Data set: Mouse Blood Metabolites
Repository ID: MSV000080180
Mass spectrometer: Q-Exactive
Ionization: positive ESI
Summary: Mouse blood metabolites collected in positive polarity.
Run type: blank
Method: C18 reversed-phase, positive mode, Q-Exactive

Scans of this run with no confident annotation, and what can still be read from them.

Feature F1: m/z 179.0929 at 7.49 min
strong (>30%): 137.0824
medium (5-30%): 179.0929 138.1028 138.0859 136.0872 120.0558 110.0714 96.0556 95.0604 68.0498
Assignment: Neutral losses: C2H2O to 137.0824. Likely formula C8H10N4O ([M+H]+, ion C8H11N4O+).

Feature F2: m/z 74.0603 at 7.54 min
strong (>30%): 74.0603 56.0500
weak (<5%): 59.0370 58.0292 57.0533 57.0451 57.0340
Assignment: Neutral losses: H2O to 56.0500. Likely formula C3H7NO ([M+H]+, ion C3H8NO+).
Possible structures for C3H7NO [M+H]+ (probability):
  Aminoacetone, CC(=O)CN, p=0.42
  Acetone oxime, CC(C)=NO, p=0.06
  N-Methylacetamide, CNC(C)=O, p=0.03
  3-Aminopropanal, NCCC=O, p=0.03
  none of these, p=0.46

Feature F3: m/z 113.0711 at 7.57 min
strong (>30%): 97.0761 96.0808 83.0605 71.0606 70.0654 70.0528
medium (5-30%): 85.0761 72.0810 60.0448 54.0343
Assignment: Neutral losses: CO to 85.0761, CH2O to 83.0605, C2H2O to 71.0606, HNCO to 70.0654. Fragments: 85.0761 C4H9N2+, 83.0605 C4H7N2+, 71.0606 C3H7N2+, 70.0654 C4H8N+, 60.0448 C2H6NO+, 54.0343 C3H4N+. Likely formula C5H8N2O ([M+H]+, ion C5H9N2O+).

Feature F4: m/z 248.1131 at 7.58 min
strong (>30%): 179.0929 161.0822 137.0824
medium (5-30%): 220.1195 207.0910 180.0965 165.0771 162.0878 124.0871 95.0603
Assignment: Neutral losses: CO to 220.1195. Tentative composition C11H14N5O2+.

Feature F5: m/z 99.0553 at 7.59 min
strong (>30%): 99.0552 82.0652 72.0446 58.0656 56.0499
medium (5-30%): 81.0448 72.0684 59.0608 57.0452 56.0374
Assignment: Neutral losses: H2O to 81.0448, HCN to 72.0446, C2H2O to 57.0452, HNCO to 56.0499. Likely formula C4H6N2O ([M+H]+, ion C4H7N2O+).

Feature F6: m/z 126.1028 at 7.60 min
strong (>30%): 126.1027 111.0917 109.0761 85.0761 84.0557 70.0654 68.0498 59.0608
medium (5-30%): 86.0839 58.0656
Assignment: Neutral losses: NH3 to 109.0761, C3H6 to 84.0557. Composition C6H12N3+; not identified further.

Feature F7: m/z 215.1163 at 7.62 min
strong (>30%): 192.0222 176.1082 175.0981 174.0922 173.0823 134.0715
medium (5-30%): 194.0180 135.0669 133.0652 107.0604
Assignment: Ranked ion formulas (unconfirmed): C13H15N2O+ 0.25.

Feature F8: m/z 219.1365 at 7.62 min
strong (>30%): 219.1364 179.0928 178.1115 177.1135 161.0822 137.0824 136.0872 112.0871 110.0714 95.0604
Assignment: Fragments: 137.0824 C6H9N4+, 136.0872 C7H10N3+, 112.0871 C5H10N3+, 110.0714 C5H8N3+. Composition C10H15N6+; not identified further.

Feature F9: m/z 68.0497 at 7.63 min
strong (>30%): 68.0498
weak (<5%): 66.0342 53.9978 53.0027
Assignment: Tentative composition C4H6N+.

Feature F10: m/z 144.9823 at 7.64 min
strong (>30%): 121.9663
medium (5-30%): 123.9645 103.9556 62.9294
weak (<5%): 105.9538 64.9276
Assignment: Reads as inorganic or metal-containing ion.

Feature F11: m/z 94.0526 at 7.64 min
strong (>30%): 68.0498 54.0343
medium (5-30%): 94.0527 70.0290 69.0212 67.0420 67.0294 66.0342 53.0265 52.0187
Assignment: Fragments with one fitting formula: 67.0294 C3H3N2+, 54.0343 C3H4N+, 52.0187 C3H2N+.

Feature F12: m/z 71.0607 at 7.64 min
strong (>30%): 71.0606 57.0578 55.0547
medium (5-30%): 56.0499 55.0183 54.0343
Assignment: Neutral losses: NH3 to 54.0343. Likely formula C3H6N2 ([M+H]+, ion C3H7N2+).

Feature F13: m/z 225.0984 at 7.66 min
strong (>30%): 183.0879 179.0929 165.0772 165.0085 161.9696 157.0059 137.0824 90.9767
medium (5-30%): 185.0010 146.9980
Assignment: Neutral losses: C2H2O to 183.0879, CH2O2 to 179.0929, C2H4O2 to 165.0772. Composition C9H13N4O3+; not identified further. This scan alone may not settle the call. Much of the strong signal is not assigned to this ion.

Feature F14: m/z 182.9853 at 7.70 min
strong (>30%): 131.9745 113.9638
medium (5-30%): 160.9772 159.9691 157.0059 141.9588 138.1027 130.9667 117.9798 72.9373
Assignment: Reads as inorganic or metal-containing ion.

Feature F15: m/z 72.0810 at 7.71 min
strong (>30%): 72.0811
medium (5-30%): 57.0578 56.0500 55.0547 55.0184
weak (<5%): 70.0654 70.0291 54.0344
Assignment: Neutral losses: NH3 to 55.0547. Likely formula C4H9N ([M+H]+, ion C4H10N+).
Possible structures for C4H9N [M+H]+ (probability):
  Pyrrolidine, C1CCNC1, p=0.26
  3-Buten-1-amine, C=CCCN, p=0.08
  cyclopropyl(methanidyl)azanium, [CH2-][NH2+]C1CC1, p=0.03
  none of these, p=0.63

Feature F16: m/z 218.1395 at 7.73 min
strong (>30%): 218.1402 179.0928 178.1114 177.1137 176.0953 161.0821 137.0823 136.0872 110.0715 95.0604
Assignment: Tentative composition C10H20NO4+. This scan alone may not settle the call.

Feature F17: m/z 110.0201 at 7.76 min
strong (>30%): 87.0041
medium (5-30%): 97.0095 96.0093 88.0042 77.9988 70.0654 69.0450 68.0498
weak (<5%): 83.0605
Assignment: Not annotated.

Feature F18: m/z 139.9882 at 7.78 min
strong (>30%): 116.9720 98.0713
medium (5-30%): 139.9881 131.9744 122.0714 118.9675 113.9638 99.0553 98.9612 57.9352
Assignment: Reads as inorganic or metal-containing ion.

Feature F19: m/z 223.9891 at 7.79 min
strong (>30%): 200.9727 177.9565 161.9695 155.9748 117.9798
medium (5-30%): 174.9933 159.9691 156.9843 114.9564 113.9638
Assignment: Reads as inorganic or metal-containing ion.

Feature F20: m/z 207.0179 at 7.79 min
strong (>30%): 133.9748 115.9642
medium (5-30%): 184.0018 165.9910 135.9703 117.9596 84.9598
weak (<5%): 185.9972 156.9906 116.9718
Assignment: Reads as inorganic or metal-containing ion.

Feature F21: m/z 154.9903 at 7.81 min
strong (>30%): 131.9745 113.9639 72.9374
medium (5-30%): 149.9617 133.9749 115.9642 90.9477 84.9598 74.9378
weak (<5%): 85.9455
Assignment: Reads as inorganic or metal-containing ion.

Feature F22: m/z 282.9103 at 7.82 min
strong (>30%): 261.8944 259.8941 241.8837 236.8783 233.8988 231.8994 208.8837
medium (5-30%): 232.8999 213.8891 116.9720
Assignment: Reads as inorganic or metal-containing ion.

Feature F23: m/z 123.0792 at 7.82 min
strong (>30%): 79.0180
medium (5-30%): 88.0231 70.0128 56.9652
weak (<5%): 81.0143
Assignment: Tentative composition C8H11O+. This scan alone may not settle the call.
Possible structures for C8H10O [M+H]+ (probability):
  4-Methylbenzyl alcohol, Cc1ccc(CO)cc1, p=0.12
  Benzyl methyl ether, COCc1ccccc1, p=0.04
  7-methylidenebicyclo[2.2.1]heptan-2-one, C=C1C2CCC1C(=O)C2, p=0.04
  2-methoxybicyclo[2.2.1]hepta-2,5-diene, COC1=CC2C=CC1C2, p=0.03
  none of these, p=0.77

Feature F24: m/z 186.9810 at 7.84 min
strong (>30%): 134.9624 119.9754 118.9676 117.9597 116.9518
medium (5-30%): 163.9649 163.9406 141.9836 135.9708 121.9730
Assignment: Reads as inorganic or metal-containing ion.

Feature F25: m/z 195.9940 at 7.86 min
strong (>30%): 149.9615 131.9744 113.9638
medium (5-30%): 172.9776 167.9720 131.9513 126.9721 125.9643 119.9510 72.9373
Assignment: Reads as inorganic or metal-containing ion.

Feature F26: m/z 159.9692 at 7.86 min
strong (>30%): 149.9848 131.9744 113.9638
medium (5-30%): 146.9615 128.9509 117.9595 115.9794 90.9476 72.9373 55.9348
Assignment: Reads as inorganic or metal-containing ion.

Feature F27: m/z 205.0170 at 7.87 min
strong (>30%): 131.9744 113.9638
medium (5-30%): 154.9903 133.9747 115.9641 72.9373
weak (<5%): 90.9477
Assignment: Reads as inorganic or metal-containing ion.

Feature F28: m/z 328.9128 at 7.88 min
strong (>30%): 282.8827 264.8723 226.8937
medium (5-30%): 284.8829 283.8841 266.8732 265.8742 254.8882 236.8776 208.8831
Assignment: Reads as inorganic or metal-containing ion.

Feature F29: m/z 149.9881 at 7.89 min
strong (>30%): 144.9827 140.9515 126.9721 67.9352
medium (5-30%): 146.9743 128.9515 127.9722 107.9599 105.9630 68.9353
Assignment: Reads as inorganic or metal-containing ion.

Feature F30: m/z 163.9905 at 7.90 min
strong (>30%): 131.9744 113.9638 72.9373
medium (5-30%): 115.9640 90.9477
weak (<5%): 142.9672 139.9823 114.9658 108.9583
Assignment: Reads as inorganic or metal-containing ion.
